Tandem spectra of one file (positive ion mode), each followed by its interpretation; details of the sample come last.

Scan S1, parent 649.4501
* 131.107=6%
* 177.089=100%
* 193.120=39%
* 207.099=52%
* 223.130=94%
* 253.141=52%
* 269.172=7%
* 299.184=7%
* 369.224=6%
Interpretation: Tentative composition C32H66NaO11+. Another ion of the same compound would help confirm this. Elutes at 455 s.
Peak assignments: 269.172 C13H26NaO4+ | 131.107 C7H15O2+

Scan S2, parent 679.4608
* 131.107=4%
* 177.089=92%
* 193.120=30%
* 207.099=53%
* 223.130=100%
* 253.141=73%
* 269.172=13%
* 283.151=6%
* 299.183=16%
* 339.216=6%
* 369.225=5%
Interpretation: [M+Na]+ of C33H68O12; best candidate, uncertain: PPG (11), CC(O)COC(C)COC(C)COC(C)COC(C)COC(C)COC(C)COC(C)COC(C)COC(C)COC(C)CO. Another ion of the same compound would help confirm this. Elutes at 455 s.
Peak assignments: 299.183 C14H28NaO5+ | 269.172 C13H26NaO4+

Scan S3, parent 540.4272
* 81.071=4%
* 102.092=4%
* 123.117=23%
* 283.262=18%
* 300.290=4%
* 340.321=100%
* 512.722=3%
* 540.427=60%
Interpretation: Likely formula C31H57NO6 ([M+H]+, ion C31H58NO6+). Likely class: Fatty Acyls. Elutes at 456 s.
Structure candidates for C31H57NO6 [M+H]+, most likely first: CCCCCCCCCCCCCCCC(=O)OCCN1C(C)(C)CC(OC(=O)CCC(=O)O)CC1(C)C (in silico), p=0.23 | other, p=0.77
Peak assignments: 540.427 C31H58NO6+ (precursor) | 340.321 C21H42NO2+ | 300.290 C18H38NO2+ | 283.262 C18H35O2+ | 123.117 C9H15+ | 102.092 C5H12NO+

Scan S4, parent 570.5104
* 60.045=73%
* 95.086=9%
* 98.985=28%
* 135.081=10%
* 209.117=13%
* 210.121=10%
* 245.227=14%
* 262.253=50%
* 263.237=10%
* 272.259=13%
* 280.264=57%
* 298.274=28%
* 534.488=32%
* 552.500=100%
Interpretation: Likely formula C34H67NO5 ([M+H]+, ion C34H68NO5+). Elutes at 456 s.
Peak assignments: 552.500 C34H66NO4+ loss of H2O | 534.488 C34H64NO3+ loss of 2 H2O | 298.274 C18H36NO2+ | 280.264 C18H34NO+ | 272.259 C16H34NO2+ | 263.237 C18H31O+ | 262.253 C18H32N+ | 245.227 C18H29+ | 209.117 C12H17O3+ | 135.081 C9H11O+ | 95.086 C7H11+ | 60.045 C2H6NO+

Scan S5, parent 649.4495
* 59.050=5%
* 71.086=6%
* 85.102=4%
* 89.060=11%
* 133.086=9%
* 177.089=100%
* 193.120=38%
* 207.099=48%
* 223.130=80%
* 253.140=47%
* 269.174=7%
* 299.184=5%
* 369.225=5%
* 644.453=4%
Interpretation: Tentative composition C32H66NaO11+. Another ion of the same compound would help confirm this. Elutes at 457 s.
Peak assignments: 299.184 C14H28NaO5+ | 133.086 C6H13O3+ | 89.060 C4H9O2+ | 71.086 C5H11+ | 59.050 C3H7O+

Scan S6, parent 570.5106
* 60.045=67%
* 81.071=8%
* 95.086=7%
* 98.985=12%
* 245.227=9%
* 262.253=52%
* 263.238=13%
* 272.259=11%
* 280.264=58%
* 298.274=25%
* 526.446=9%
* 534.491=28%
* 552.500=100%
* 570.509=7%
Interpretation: Likely formula C34H67NO5 ([M+H]+, ion C34H68NO5+). Elutes at 457 s.
Peak assignments: 570.509 C34H68NO5+ (precursor) | 552.500 C34H66NO4+ loss of H2O | 534.491 C34H64NO3+ loss of 2 H2O | 526.446 C31H60NO5+ loss of C3H8 | 298.274 C18H36NO2+ | 280.264 C18H34NO+ | 272.259 C16H34NO2+ | 263.238 C18H31O+ | 262.253 C18H32N+ | 245.227 C18H29+ | 95.086 C7H11+ | 81.071 C6H9+ | 60.045 C2H6NO+

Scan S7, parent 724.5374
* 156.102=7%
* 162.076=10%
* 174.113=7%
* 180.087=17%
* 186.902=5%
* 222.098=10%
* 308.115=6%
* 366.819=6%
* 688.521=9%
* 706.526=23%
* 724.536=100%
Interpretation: Likely formula C41H73NO9 ([M+H]+, ion C41H74NO9+). Elutes at 457 s.
Structure candidates for C41H73NO9 [M+H]+, most likely first: Bacteriohopanepentol ether, CC(CC(O)C(O)C(O)C(O)COC1C(N)C(O)C(O)C1(O)CO)C1CCC2(C)C1CCC1(C)C2CCC2C3(C)CCCC(C)(C)C3CCC21C, p=0.15 | CC(CCC(O)C(O)C(O)COC1C(N)C(O)C(O)C1(O)CO)C1CCC2(C)C1CCC1(C)C2CCC2C3(CO)CCCC(C)(C)C3CCC21C (in silico), p=0.13 | CC1(C)CCCC2(C)C1CCC1(C)C2CCC2C3(C)CCC(C(CO)CCC(O)C(O)C(O)COC4C(N)C(O)C(O)C4(O)CO)C3CCC21C (in silico), p=0.03 | other, p=0.69
Peak assignments: 724.536 C41H74NO9+ (precursor) | 706.526 C41H72NO8+ loss of H2O | 222.098 C8H16NO6+ | 180.087 C6H14NO5+ | 174.113 C8H16NO3+ | 162.076 C6H12NO4+ | 156.102 C8H14NO2+

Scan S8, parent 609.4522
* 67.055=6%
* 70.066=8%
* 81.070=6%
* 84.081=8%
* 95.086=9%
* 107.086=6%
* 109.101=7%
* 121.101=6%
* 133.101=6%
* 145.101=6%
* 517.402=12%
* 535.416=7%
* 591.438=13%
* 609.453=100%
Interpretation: Small ions: 145.101 C11H13+, 133.101 C10H13+, 121.101 C9H13+, 109.101 C8H13+, 107.086 C8H11+, 95.086 C7H11+, 84.081 C5H10N+, 81.070 C6H9+, 70.066 C4H8N+, 67.055 C5H7+. Commonly read as 84.081 (lysine or pipecolate immonium), 70.066 (proline immonium), though other structures fit. Formula: undetermined. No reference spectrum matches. Elutes at 457 s.

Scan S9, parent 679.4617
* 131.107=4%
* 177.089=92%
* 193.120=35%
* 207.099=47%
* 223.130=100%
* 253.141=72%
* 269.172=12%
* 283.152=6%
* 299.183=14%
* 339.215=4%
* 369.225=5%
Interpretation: [M+Na]+ of C33H68O12; best candidate, uncertain: PPG (11), CC(O)COC(C)COC(C)COC(C)COC(C)COC(C)COC(C)COC(C)COC(C)COC(C)COC(C)CO. Another ion of the same compound would help confirm this. Elutes at 458 s.
Peak assignments: 299.183 C14H28NaO5+ | 269.172 C13H26NaO4+

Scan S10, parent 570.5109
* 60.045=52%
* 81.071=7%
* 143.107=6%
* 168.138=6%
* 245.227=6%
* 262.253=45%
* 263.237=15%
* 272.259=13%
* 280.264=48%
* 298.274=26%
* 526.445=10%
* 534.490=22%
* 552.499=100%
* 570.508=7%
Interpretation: Likely formula C34H67NO5 ([M+H]+, ion C34H68NO5+). Elutes at 458 s.
Peak assignments: 570.508 C34H68NO5+ (precursor) | 552.499 C34H66NO4+ loss of H2O | 534.490 C34H64NO3+ loss of 2 H2O | 526.445 C31H60NO5+ loss of C3H8 | 298.274 C18H36NO2+ | 280.264 C18H34NO+ | 272.259 C16H34NO2+ | 263.237 C18H31O+ | 262.253 C18H32N+ | 245.227 C18H29+ | 168.138 C10H18NO+ | 143.107 C8H15O2+ | 81.071 C6H9+ | 60.045 C2H6NO+

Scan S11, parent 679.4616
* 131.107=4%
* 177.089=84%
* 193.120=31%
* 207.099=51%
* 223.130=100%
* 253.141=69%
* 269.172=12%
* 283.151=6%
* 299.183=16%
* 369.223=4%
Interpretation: Likely PPG (11), CC(O)COC(C)COC(C)COC(C)COC(C)COC(C)COC(C)COC(C)COC(C)COC(C)COC(C)CO (C33H68O12, [M+Na]+). Another ion of the same compound would help confirm this. Elutes at 459 s.
Peak assignments: 299.183 C14H28NaO5+ | 269.172 C13H26NaO4+ | 131.107 C7H15O2+

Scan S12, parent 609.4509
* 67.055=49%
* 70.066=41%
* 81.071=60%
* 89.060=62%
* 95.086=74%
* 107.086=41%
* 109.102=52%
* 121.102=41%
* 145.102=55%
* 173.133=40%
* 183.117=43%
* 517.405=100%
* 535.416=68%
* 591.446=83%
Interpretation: Small ions: 173.133 C13H17+, 145.102 C11H13+, 121.102 C9H13+, 109.102 C8H13+, 107.086 C8H11+, 95.086 C7H11+, 89.060 C4H9O2+, 81.071 C6H9+, 70.066 C4H8N+. Commonly read as 89.060 (polyethylene glycol unit), 70.066 (proline immonium), though other structures fit. Formula: undetermined. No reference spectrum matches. Elutes at 460 s.

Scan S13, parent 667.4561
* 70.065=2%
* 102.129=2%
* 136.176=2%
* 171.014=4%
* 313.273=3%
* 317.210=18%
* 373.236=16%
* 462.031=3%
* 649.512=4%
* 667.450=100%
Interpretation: Small ions: 102.129 C6H16N+, 70.065 C4H8N+. Formula: undetermined. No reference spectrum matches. Elutes at 460 s.

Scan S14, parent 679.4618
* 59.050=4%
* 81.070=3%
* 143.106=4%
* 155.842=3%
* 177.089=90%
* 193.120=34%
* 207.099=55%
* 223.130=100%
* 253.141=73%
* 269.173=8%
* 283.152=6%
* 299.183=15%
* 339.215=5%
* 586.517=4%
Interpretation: [M+Na]+ of C33H68O12; best candidate, uncertain: PPG (11), CC(O)COC(C)COC(C)COC(C)COC(C)COC(C)COC(C)COC(C)COC(C)COC(C)COC(C)CO. Another ion of the same compound would help confirm this. Elutes at 460 s.
Peak assignments: 299.183 C14H28NaO5+ | 269.173 C13H26NaO4+ | 59.050 C3H7O+

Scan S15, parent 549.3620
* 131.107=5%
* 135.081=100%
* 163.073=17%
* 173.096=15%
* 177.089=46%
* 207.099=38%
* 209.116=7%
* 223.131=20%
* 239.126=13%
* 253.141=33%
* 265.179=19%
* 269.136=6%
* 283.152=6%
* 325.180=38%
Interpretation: Small ions: 135.081 C9H11O+, 131.107 C7H15O2+. Formula: undetermined. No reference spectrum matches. Elutes at 462 s.

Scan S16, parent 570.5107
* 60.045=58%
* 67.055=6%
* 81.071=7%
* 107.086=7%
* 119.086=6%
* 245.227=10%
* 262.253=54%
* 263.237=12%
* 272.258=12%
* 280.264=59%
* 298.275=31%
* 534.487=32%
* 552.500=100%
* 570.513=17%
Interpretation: Likely formula C34H67NO5 ([M+H]+, ion C34H68NO5+). Elutes at 462 s.
Peak assignments: 570.513 C34H68NO5+ (precursor) | 552.500 C34H66NO4+ loss of H2O | 534.487 C34H64NO3+ loss of 2 H2O | 298.275 C18H36NO2+ | 280.264 C18H34NO+ | 272.258 C16H34NO2+ | 263.237 C18H31O+ | 262.253 C18H32N+ | 245.227 C18H29+ | 119.086 C9H11+ | 107.086 C8H11+ | 81.071 C6H9+ | 67.055 C5H7+ | 60.045 C2H6NO+

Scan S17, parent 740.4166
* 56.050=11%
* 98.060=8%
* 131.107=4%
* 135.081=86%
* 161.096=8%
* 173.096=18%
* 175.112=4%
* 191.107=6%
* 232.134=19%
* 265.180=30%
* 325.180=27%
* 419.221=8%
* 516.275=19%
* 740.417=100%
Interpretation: Tentative composition C45H58NO8+. Elutes at 462 s.
Peak assignments: 740.417 C45H58NO8+ (precursor) | 516.275 C32H38NO5+ | 419.221 C27H31O4+ | 325.180 C21H25O3+ | 265.180 C16H25O3+ | 232.134 C14H18NO2+ | 191.107 C12H15O2+ | 175.112 C12H15O+ | 173.096 C12H13O+ | 161.096 C11H13O+ | 135.081 C9H11O+ | 131.107 C7H15O2+ | 98.060 C5H8NO+ | 56.050 C3H6N+

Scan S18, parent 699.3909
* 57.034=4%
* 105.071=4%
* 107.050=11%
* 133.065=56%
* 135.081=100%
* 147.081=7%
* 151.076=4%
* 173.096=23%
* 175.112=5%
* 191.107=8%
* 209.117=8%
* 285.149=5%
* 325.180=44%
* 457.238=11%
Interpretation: [M+H]+ of C43H54O8; a weak lead is CCCCOCC(O)COc1ccc(C(C)(C)c2ccc(OCC(O)COc3ccc(C(C)(C)c4ccc(OCC5CO5)cc4)cc3)cc2)cc1 or something close to it. Likely class: Benzene and substituted derivatives. Elutes at 462 s.
Structure candidates for C43H54O8 [M+H]+, most likely first: CCCCOCC(O)COc1ccc(C(C)(C)c2ccc(OCC(O)COc3ccc(C(C)(C)c4ccc(OCC5CO5)cc4)cc3)cc2)cc1, p=0.40 | CC(C)COCC(O)COc1ccc(C(C)(C)c2ccc(OCC(O)COc3ccc(C(C)(C)c4ccc(OCC5CO5)cc4)cc3)cc2)cc1, p=0.12 | other, p=0.48
Peak assignments: 457.238 C30H33O4+ | 325.180 C21H25O3+ | 285.149 C18H21O3+ | 209.117 C12H17O3+ | 191.107 C12H15O2+ | 175.112 C12H15O+ | 173.096 C12H13O+ | 151.076 C9H11O2+ | 147.081 C10H11O+ | 135.081 C9H11O+ | 133.065 C9H9O+ | 107.050 C7H7O+ | 105.071 C8H9+

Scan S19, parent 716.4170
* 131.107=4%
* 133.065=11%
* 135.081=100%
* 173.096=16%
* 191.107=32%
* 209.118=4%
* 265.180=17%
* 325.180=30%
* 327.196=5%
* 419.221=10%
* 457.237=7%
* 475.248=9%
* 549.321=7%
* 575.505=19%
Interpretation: [M+NH4]+ of C43H54O8; a weak lead is CCCCOCC(O)COc1ccc(C(C)(C)c2ccc(OCC(O)COc3ccc(C(C)(C)c4ccc(OCC5CO5)cc4)cc3)cc2)cc1 or something close to it. Elutes at 462 s.
Structure candidates for C43H54O8 [M+NH4]+, most likely first: CCCCOCC(O)COc1ccc(C(C)(C)c2ccc(OCC(O)COc3ccc(C(C)(C)c4ccc(OCC5CO5)cc4)cc3)cc2)cc1, p=0.37 | CC(C)COCC(O)COc1ccc(C(C)(C)c2ccc(OCC(O)COc3ccc(C(C)(C)c4ccc(OCC5CO5)cc4)cc3)cc2)cc1, p=0.15 | other, p=0.48
Peak assignments: 549.321 C34H45O6+ | 475.248 C30H35O5+ | 457.237 C30H33O4+ | 419.221 C27H31O4+ | 327.196 C21H27O3+ | 325.180 C21H25O3+ | 265.180 C16H25O3+ | 209.118 C12H17O3+ | 191.107 C12H15O2+ | 173.096 C12H13O+ | 135.081 C9H11O+ | 133.065 C9H9O+

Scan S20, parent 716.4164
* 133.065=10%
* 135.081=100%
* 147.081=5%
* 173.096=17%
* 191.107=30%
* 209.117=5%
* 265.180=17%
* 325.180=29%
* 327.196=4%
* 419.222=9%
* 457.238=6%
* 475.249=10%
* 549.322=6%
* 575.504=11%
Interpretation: [M+NH4]+ of C43H54O8; a weak lead is CCCCOCC(O)COc1ccc(C(C)(C)c2ccc(OCC(O)COc3ccc(C(C)(C)c4ccc(OCC5CO5)cc4)cc3)cc2)cc1 or something close to it. Likely class: Benzene and substituted derivatives. Elutes at 464 s.
Structure candidates for C43H54O8 [M+NH4]+, most likely first: CCCCOCC(O)COc1ccc(C(C)(C)c2ccc(OCC(O)COc3ccc(C(C)(C)c4ccc(OCC5CO5)cc4)cc3)cc2)cc1, p=0.37 | CC(C)COCC(O)COc1ccc(C(C)(C)c2ccc(OCC(O)COc3ccc(C(C)(C)c4ccc(OCC5CO5)cc4)cc3)cc2)cc1, p=0.15 | other, p=0.48
Peak assignments: 549.322 C34H45O6+ | 475.249 C30H35O5+ | 457.238 C30H33O4+ | 419.222 C27H31O4+ | 327.196 C21H27O3+ | 325.180 C21H25O3+ | 265.180 C16H25O3+ | 209.117 C12H17O3+ | 191.107 C12H15O2+ | 173.096 C12H13O+ | 147.081 C10H11O+ | 135.081 C9H11O+ | 133.065 C9H9O+

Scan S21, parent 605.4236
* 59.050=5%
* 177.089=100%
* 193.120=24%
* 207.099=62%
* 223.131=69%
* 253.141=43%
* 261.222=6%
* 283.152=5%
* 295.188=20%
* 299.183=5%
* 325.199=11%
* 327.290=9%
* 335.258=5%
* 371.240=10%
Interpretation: [M+Na]+ of C30H62O10; a weak lead is Polidocanol, CCCCCCCCCCCCOCCOCCOCCOCCOCCOCCOCCOCCOCCO or something close to it. Another ion of the same compound would help confirm this. Elutes at 464 s.
Peak assignments: 371.240 C18H36NaO6+ | 327.290 C20H39O3+ | 299.183 C14H28NaO5+ | 261.222 C18H29O+ | 59.050 C3H7O+

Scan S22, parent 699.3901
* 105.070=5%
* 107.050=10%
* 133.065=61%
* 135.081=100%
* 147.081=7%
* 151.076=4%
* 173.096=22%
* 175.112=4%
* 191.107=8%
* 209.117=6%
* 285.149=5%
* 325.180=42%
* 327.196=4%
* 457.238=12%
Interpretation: [M+H]+ of C43H54O8; a weak lead is CCCCOCC(O)COc1ccc(C(C)(C)c2ccc(OCC(O)COc3ccc(C(C)(C)c4ccc(OCC5CO5)cc4)cc3)cc2)cc1 or something close to it. Likely class: Benzene and substituted derivatives. Elutes at 465 s.
Structure candidates for C43H54O8 [M+H]+, most likely first: CCCCOCC(O)COc1ccc(C(C)(C)c2ccc(OCC(O)COc3ccc(C(C)(C)c4ccc(OCC5CO5)cc4)cc3)cc2)cc1, p=0.40 | CC(C)COCC(O)COc1ccc(C(C)(C)c2ccc(OCC(O)COc3ccc(C(C)(C)c4ccc(OCC5CO5)cc4)cc3)cc2)cc1, p=0.12 | other, p=0.48
Peak assignments: 457.238 C30H33O4+ | 325.180 C21H25O3+ | 285.149 C18H21O3+ | 209.117 C12H17O3+ | 191.107 C12H15O2+ | 175.112 C12H15O+ | 173.096 C12H13O+ | 151.076 C9H11O2+ | 147.081 C10H11O+ | 135.081 C9H11O+ | 133.065 C9H9O+ | 107.050 C7H7O+ | 105.070 C8H9+

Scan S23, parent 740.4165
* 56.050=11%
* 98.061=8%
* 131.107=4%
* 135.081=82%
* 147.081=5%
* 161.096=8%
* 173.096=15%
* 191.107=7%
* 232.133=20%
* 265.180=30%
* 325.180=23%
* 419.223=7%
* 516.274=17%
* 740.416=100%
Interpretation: Tentative composition C45H58NO8+. Elutes at 465 s.
Peak assignments: 740.416 C45H58NO8+ (precursor) | 516.274 C32H38NO5+ | 419.223 C27H31O4+ | 325.180 C21H25O3+ | 265.180 C16H25O3+ | 232.133 C14H18NO2+ | 191.107 C12H15O2+ | 173.096 C12H13O+ | 161.096 C11H13O+ | 147.081 C10H11O+ | 135.081 C9H11O+ | 131.107 C7H15O2+ | 98.061 C5H8NO+ | 56.050 C3H6N+

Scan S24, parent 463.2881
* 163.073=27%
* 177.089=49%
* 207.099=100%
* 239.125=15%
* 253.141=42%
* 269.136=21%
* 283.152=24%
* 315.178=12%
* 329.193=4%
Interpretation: Tentative composition C19H39N6O7+. Elutes at 466 s.
Peak assignments: 329.193 C13H25N6O4+ | 315.178 C12H23N6O4+ | 283.152 C10H23N2O7+ | 269.136 C9H21N2O7+ | 239.125 C9H15N6O2+ | 207.099 C8H11N6O+ | 177.089 C7H9N6+ | 163.073 C6H7N6+

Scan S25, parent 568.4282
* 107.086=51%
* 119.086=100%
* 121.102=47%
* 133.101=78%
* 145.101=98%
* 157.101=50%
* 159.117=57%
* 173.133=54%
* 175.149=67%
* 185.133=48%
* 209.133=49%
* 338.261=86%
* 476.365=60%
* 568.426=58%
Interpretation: Small ions: 173.133 C13H17+, 159.117 C12H15+, 157.101 C12H13+, 145.101 C11H13+, 133.101 C10H13+, 121.102 C9H13+, 119.086 C9H11+, 107.086 C8H11+. Ranked ion formulas (unconfirmed): C36H59NO2P+ 0.13. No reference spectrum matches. Elutes at 470 s.

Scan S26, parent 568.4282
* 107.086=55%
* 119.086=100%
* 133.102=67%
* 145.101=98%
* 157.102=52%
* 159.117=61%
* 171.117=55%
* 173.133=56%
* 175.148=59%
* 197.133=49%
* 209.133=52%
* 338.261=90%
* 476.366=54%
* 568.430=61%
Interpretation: Small ions: 173.133 C13H17+, 171.117 C13H15+, 159.117 C12H15+, 157.102 C12H13+, 145.101 C11H13+, 133.102 C10H13+, 119.086 C9H11+, 107.086 C8H11+. Ranked ion formulas (unconfirmed): C36H59NO2P+ 0.13. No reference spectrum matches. Elutes at 471 s.

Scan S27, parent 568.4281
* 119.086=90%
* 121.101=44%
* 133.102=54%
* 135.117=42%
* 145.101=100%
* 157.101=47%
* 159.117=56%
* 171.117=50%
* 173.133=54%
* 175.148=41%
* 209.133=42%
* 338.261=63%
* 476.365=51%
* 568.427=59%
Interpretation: Small ions: 173.133 C13H17+, 171.117 C13H15+, 159.117 C12H15+, 157.101 C12H13+, 145.101 C11H13+, 135.117 C10H15+, 133.102 C10H13+, 121.101 C9H13+, 119.086 C9H11+. Ranked ion formulas (unconfirmed): C36H59NO2P+ 0.14. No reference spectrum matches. Elutes at 473 s.

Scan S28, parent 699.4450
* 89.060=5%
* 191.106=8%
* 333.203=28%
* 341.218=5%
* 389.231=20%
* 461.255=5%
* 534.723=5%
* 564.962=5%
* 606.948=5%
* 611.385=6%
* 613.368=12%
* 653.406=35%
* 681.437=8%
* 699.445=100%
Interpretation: Tentative composition C39H64NaO9+. A better scan would help confirm this. Elutes at 473 s.
Peak assignments: 699.445 C39H64NaO9+ (precursor) | 681.437 C39H62NaO8+ loss of H2O | 653.406 C37H58NaO8+ loss of C2H6O | 461.255 C26H37O7+ | 389.231 C21H34NaO5+ | 341.218 C15H33O8+ | 333.203 C18H30NaO4+ | 191.106 C12H15O2+

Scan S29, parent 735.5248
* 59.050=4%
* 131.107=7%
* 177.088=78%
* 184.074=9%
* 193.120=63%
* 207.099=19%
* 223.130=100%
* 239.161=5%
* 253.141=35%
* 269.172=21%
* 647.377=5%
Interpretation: Tentative composition C37H76NaO12+. Another ion of the same compound would help confirm this. Elutes at 473 s.
Peak assignments: 269.172 C13H26NaO4+ | 239.161 C12H24NaO3+ | 131.107 C7H15O2+ | 59.050 C3H7O+

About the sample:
Source: Melilotus officinalis
Mass spectrometer: Orbitrap Fusion
Setting: botanical garden, adult live plants
Material: flower
Project: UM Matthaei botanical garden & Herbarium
Keywords: Plant peptides
